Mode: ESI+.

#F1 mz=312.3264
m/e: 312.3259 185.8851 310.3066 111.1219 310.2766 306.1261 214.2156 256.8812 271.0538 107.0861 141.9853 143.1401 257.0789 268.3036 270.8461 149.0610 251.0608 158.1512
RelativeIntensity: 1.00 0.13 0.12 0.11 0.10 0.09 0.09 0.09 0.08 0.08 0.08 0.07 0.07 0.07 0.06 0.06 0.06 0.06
Ion formula probably C20H42NO+. This scan alone may not settle the call. It comes off at 676 s.

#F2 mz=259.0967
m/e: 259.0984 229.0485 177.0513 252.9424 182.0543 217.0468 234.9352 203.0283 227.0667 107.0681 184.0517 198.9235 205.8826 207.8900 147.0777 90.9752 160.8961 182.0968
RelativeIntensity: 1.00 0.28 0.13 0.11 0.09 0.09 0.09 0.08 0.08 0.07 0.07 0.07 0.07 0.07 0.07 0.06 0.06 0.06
Ion formula probably C15H15O4+. It comes off at 642 s.

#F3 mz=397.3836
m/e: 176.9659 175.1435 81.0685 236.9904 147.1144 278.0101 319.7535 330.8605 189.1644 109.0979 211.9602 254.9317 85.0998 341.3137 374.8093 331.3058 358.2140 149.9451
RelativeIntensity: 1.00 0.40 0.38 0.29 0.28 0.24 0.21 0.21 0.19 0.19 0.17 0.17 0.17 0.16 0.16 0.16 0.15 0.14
Low-mass fragments fit 85.0998 C6H13+. It comes off at 669 s.

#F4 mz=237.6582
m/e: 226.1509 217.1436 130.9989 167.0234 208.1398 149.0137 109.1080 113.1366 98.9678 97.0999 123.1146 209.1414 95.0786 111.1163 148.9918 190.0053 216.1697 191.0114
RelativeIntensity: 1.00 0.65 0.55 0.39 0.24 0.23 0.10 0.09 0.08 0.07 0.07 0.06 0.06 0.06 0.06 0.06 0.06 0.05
Unknown. It comes off at 624 s.

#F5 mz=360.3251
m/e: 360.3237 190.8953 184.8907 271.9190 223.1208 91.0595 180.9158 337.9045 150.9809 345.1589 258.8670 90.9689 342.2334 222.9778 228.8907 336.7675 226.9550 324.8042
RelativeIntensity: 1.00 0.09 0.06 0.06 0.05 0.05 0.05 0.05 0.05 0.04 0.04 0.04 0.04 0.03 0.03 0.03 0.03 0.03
Ion formula probably C22H43NNaO+. Another ion of the same compound would help confirm this. It comes off at 684 s.

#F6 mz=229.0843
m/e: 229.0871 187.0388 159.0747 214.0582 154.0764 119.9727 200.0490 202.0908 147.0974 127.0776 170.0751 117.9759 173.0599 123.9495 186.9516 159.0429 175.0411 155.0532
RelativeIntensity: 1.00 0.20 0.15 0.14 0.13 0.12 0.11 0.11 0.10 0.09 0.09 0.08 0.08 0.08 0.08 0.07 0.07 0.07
The ion is C14H13O3+. This scan alone may not settle the call. It comes off at 674 s.

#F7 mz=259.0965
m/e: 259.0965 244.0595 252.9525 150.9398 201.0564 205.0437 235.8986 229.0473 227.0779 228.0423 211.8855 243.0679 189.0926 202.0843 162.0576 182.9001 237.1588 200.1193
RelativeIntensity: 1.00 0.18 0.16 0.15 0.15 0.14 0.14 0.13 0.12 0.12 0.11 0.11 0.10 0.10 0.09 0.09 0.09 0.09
Ion formula probably C15H15O4+. It comes off at 677 s.

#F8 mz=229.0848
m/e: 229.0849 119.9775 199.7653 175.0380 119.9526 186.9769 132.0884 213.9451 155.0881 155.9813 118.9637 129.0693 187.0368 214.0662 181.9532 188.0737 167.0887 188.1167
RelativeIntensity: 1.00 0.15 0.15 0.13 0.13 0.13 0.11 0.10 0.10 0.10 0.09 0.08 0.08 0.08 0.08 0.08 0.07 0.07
The ion is C14H13O3+. This scan alone may not settle the call. It comes off at 642 s.

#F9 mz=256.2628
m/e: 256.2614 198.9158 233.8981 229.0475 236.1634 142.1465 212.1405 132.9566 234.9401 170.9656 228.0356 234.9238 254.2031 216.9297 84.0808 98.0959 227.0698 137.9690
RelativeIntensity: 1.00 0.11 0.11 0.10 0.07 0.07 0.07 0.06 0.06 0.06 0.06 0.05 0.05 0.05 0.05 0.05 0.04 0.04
Ion formula probably C16H34NO+. This scan alone may not settle the call. It comes off at 627 s.

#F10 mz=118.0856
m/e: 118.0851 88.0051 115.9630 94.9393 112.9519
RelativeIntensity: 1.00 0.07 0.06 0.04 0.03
The ion is C5H12NO2+. This scan alone may not settle the call. It comes off at 610 s.

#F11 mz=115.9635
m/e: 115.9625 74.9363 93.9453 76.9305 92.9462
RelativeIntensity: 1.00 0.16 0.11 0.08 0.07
Reads as inorganic or metal-containing ion. This scan alone may not settle the call. Confidence 0.78. It comes off at 634 s.

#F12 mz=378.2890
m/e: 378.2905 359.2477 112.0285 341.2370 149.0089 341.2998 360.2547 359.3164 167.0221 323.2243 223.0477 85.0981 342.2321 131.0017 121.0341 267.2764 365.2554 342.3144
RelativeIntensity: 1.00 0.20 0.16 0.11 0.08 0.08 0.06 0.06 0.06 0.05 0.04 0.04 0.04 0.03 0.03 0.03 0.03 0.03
Losses from the precursor: HCl to 342.3144. It comes off at 625 s.

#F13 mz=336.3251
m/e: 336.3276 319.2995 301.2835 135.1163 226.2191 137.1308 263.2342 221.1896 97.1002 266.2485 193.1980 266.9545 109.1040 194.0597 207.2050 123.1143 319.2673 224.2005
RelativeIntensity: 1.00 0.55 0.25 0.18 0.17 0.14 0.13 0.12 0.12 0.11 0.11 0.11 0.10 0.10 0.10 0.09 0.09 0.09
Ion formula probably C22H42NO+. It comes off at 639 s.

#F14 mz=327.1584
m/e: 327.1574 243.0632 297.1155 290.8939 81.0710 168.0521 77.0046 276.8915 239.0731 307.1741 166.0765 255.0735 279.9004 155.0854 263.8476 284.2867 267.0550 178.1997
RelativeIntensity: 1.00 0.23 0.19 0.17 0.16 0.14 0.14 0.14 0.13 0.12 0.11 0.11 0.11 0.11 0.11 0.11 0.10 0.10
Ion formula probably C20H23O4+. This scan alone may not settle the call. It comes off at 619 s.

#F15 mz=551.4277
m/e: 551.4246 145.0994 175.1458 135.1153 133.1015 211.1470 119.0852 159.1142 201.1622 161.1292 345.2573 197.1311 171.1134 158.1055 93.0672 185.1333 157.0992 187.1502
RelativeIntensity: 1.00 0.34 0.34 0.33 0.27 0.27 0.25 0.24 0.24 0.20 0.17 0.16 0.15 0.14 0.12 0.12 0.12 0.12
Ion formula probably C40H55O+. It comes off at 682 s.

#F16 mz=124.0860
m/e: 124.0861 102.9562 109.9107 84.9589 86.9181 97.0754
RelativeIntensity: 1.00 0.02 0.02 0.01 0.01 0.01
Ion formula probably C6H10N3+. This scan alone may not settle the call. It comes off at 672 s.

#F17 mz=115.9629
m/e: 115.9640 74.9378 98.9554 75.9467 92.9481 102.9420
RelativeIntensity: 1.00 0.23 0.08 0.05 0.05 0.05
Reads as inorganic or metal-containing ion. This scan alone may not settle the call. Confidence 0.78. It comes off at 675 s.

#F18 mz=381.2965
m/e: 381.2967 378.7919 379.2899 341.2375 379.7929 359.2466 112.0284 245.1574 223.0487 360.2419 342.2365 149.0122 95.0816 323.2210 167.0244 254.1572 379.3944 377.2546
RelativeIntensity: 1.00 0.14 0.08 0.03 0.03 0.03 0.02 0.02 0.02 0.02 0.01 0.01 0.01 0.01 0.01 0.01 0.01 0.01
The ion is C21H42NaO4+. Another ion of the same compound would help confirm this. It comes off at 624 s.

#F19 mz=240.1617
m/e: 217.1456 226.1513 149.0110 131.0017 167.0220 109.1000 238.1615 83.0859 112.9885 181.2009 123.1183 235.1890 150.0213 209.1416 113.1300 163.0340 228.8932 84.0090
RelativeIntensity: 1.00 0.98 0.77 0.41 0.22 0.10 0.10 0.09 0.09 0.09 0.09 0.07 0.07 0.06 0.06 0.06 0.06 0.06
Low-mass fragments fit 84.0090 C3H2NO2+, 83.0859 C6H11+. It comes off at 623 s.

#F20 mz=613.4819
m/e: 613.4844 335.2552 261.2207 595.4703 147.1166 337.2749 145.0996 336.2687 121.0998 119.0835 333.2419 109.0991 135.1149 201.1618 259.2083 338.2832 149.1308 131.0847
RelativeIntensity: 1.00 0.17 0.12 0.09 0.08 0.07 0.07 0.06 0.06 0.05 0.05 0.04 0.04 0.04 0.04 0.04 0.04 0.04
Ion C39H65O5+, likely [M+H]+ of C39H64O5; structure open. Confidence 0.89. It comes off at 673 s.
Peak formulas, by exact mass: m/z 121.0998 C9H13+; m/z 131.0847 C10H11+; m/z 145.0996 C11H13+; m/z 147.1166 C11H15+; m/z 149.1308 C11H17+; m/z 201.1618 C15H21+; m/z 261.2207 C18H29O+; m/z 333.2419 C21H33O3+; m/z 335.2552 C21H35O3+; m/z 337.2749 C21H37O3+; m/z 595.4703 C39H63O4+; m/z 613.4844 precursor

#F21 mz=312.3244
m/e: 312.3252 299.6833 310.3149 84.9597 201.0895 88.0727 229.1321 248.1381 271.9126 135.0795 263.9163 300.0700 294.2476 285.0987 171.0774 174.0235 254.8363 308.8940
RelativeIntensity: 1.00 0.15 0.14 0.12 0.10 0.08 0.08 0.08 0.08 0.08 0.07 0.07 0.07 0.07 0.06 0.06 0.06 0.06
Ion formula probably C20H42NO+. This scan alone may not settle the call. It comes off at 650 s.

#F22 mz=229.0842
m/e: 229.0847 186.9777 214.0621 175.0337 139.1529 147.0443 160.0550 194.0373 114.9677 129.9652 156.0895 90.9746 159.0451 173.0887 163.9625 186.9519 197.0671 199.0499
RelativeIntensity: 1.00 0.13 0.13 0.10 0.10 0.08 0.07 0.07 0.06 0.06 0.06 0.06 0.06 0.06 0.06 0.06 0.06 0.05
The ion is C14H13O3+. This scan alone may not settle the call. It comes off at 608 s.

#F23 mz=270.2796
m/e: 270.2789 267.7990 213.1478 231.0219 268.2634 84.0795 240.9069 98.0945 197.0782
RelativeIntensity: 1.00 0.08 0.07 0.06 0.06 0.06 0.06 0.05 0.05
The ion is C17H36NO+. This scan alone may not settle the call. It comes off at 658 s.

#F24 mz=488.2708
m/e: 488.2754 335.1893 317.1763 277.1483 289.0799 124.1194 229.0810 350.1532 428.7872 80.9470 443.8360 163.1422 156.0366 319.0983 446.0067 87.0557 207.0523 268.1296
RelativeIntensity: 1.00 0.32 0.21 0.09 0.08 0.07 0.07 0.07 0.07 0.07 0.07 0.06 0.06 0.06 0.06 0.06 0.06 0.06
Low-mass fragments fit 87.0557 C3H7N2O+. It comes off at 673 s.

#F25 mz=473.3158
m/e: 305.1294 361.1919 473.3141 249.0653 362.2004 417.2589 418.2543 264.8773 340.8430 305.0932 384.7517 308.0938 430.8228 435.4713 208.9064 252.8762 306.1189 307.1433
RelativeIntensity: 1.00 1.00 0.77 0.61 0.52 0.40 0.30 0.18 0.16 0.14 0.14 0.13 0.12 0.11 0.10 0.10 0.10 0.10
Ion C29H46O3P+, likely [M+H]+ of C29H45O3P; structure open. This scan alone may not settle the call. Confidence 0.87. It comes off at 688 s.
Peak formulas, by exact mass: m/z 249.0653 C13H14O3P+; m/z 305.1294 C17H22O3P+; m/z 307.1433 C17H24O3P+; m/z 361.1919 C21H30O3P+; m/z 473.3141 precursor
Ranked candidates for C29H45O3P [M+H]+: 22% CC(C)(C)c1ccc(OP(C)(=O)Oc2ccc(C(C)(C)C)cc2C(C)(C)C)c(C(C)(C)C)c1; 12% bis(2,4-ditert-butylphenyl) methyl phosphite, COP(Oc1ccc(C(C)(C)C)cc1C(C)(C)C)Oc1ccc(C(C)(C)C)cc1C(C)(C)C; 10% Cc1cc(C(C)(C)C)c(OP(O)Oc2ccc(C(C)(C)C)cc2C(C)(C)C)c(C(C)(C)C)c1; 56% something else

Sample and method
Organism or sample type: Citrus sinensis
Acquired on: maXis 4G
Preparation in this study: Plant tissue extracted with ethanol; LC-MS on a Bruker maXis 4G QTOF, samples run in plates.
Sample: health: Non-Survivor; genotype: rootstock: 897 (Cleo x Flying Dragon Trifoliate); strain: Ruby Red; material: Leaf; hlb disease rating: 3
Title: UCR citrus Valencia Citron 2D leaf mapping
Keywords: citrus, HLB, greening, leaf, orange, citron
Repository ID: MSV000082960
